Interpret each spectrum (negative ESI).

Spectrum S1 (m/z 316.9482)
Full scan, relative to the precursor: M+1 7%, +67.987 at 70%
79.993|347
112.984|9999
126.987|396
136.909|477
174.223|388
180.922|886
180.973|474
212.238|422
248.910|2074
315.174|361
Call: Likely inorganic or metal-containing ion. tR 1386 s. Energy setting: 25.

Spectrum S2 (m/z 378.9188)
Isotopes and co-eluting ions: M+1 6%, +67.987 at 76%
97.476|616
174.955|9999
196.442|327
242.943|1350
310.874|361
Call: Likely inorganic or metal-containing ion. tR 1386 s. Energy setting: 25.

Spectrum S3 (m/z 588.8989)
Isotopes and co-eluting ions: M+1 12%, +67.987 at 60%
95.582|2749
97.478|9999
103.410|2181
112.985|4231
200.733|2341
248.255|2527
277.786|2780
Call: Likely inorganic or metal-containing ion. This scan alone may not settle the call. tR 1386 s. Energy setting: 25.

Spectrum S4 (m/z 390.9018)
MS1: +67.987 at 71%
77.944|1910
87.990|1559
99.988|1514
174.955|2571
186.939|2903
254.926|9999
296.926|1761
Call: Probably not a sample metabolite as such: salt cluster ion, C2H7N2O13Na2K2-. tR 1386 s. Energy setting: 25.

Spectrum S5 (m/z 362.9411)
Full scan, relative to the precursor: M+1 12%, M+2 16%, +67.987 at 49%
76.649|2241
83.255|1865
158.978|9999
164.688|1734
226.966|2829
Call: Likely inorganic or metal-containing ion. This scan alone may not settle the call. tR 1387 s. Energy setting: 25.

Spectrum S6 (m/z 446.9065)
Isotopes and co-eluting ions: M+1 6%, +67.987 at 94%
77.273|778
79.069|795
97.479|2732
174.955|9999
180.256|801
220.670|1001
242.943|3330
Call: Likely inorganic or metal-containing ion. This scan alone may not settle the call. tR 1387 s. Energy setting: 25.

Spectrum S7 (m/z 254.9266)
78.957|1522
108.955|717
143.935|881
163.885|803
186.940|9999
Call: Likely inorganic or metal-containing ion. The spectrum may be mixed. tR 1387 s. Energy setting: 25.

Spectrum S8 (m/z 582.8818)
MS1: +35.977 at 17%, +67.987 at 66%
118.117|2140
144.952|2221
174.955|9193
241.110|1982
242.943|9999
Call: Likely inorganic or metal-containing ion. tR 1388 s. Energy setting: 25.

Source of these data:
Mass spectrometer: Thermo Q Exactive Orbitrap
Method: negative ion mode
Run type: pooled QC
This injection: sample source: Renal cancer cells (RCC4) Factor Value[Ion; chromatography: Reversed phase; ACQUITY UPLC CSH C18 (150 x 2.1mm,1.7um); material: Renal cancer cells (RCC4)
Data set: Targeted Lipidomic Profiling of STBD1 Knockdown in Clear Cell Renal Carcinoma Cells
